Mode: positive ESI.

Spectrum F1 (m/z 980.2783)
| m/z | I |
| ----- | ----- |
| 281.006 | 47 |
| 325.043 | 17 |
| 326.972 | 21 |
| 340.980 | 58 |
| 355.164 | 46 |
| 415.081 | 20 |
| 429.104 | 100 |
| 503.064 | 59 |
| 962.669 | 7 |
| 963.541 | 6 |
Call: Reads as siloxane background ion. This scan alone may not settle the call. Estimated probability 0.93. Elutes at 18.4 min.

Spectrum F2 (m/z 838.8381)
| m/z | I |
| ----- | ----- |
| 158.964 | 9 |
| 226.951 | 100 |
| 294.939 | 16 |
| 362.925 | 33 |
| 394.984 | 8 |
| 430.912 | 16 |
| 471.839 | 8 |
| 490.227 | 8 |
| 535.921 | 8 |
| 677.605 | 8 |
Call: Reads as salt cluster ion (C12H8O20F6Na11+). Estimated probability 0.89. Elutes at 18.3 min.

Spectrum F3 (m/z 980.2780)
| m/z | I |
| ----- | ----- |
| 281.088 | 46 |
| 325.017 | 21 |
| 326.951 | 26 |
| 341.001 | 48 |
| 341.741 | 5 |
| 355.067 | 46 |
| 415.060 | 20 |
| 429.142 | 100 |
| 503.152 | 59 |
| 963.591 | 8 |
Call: Reads as siloxane background ion. This scan alone may not settle the call. Estimated probability 0.93. Elutes at 18.2 min.

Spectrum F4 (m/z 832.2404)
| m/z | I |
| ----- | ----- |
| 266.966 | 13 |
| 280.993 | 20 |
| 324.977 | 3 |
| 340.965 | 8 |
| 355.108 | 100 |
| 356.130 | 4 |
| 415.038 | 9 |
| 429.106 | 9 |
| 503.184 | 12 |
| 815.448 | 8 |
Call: Reads as siloxane background ion. This scan alone may not settle the call. Estimated probability 0.93. Elutes at 18.3 min.

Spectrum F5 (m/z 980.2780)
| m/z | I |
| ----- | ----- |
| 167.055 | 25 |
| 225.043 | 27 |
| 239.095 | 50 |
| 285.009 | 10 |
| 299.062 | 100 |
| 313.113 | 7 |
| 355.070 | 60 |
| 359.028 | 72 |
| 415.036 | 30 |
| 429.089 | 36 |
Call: Reads as siloxane background ion. Estimated probability 0.95. Elutes at 18.3 min.

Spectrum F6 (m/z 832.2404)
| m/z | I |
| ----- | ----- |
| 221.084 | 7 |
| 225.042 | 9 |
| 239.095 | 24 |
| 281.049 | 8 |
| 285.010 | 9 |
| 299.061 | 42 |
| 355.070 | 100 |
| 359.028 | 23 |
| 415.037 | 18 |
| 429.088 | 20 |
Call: Reads as siloxane background ion. Estimated probability 0.95. Elutes at 18.3 min.

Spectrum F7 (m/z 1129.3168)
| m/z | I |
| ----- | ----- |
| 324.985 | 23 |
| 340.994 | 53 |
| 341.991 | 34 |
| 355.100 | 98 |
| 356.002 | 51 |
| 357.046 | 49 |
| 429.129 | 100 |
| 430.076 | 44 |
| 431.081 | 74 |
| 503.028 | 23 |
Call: Reads as siloxane background ion. This scan alone may not settle the call. Estimated probability 0.93. Elutes at 18.4 min.

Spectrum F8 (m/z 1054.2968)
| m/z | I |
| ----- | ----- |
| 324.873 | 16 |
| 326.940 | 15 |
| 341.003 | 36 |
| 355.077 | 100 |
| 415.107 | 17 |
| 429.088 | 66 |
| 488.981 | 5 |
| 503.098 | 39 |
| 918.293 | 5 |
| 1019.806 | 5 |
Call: Reads as siloxane background ion. This scan alone may not settle the call. Estimated probability 0.93. Elutes at 18.3 min.

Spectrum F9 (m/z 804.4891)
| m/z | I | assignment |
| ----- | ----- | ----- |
| 89.060 | 59 |  |
| 105.070 | 66 | C8H9+ |
| 107.919 | 27 |  |
| 118.972 | 24 |  |
| 133.086 | 100 |  |
| 179.126 | 27 |  |
| 225.127 | 54 | C16H17O+ |
| 226.952 | 49 |  |
| 430.915 | 41 |  |
| 727.160 | 44 |  |
Call: Ion C44H70NO12+, likely [M+NH4]+ of C44H66O12; structure open. Estimated probability 0.74. Elutes at 18.3 min.

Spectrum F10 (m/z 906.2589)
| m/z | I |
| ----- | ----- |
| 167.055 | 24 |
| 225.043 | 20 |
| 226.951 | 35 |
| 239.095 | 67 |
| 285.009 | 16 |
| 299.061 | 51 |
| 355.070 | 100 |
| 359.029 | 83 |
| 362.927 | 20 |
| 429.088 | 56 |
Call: Reads as siloxane background ion. Estimated probability 0.95. Elutes at 18.4 min.

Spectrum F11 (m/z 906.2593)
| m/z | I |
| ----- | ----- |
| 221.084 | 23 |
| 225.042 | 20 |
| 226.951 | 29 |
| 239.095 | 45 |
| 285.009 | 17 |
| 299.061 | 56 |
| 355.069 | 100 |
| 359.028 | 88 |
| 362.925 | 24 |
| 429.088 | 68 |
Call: Not annotated. Elutes at 18.2 min.

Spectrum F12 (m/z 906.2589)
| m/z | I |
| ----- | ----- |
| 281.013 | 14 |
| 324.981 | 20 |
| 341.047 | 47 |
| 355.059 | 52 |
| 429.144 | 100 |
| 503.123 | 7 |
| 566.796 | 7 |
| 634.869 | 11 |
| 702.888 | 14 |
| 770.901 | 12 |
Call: Reads as siloxane background ion. This scan alone may not settle the call. Estimated probability 0.93. Elutes at 18.3 min.

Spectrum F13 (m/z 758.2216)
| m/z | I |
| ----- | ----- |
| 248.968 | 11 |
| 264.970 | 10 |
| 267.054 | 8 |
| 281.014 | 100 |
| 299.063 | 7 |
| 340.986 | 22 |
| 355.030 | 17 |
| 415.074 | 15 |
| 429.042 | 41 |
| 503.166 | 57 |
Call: Reads as siloxane background ion. This scan alone may not settle the call. Estimated probability 0.93. Elutes at 18.3 min.

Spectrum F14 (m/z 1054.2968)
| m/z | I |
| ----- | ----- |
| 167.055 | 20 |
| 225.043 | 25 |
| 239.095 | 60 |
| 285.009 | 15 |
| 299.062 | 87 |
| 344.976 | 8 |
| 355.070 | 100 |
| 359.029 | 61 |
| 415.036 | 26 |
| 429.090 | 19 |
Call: Reads as siloxane background ion. Estimated probability 0.95. Elutes at 18.3 min.

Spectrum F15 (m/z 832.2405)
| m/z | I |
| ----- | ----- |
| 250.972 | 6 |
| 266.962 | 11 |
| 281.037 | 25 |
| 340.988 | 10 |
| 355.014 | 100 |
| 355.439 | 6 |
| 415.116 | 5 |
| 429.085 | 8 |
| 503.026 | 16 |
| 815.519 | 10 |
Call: Reads as siloxane background ion. This scan alone may not settle the call. Estimated probability 0.93. Elutes at 18.4 min.

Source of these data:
Species: Komagataella phaffii
Mass spectrometer: Orbitrap ID-X
Preparation in this study: Reverse phase Acquity HSS T3 column (2.1x150 mm, 1.8 um), ACN/water and IPA/ACN with ammonium formate and formic acid, 23 min gradient; Orbitrap ID-X, positive mode, MSn with ion trap MS3.
Material: yeast cells
Method: reverse phase, positive mode, MSn (MS3) on Orbitrap ID-X
Dataset: Komagataella phaffii lipids RP IDX
MassIVE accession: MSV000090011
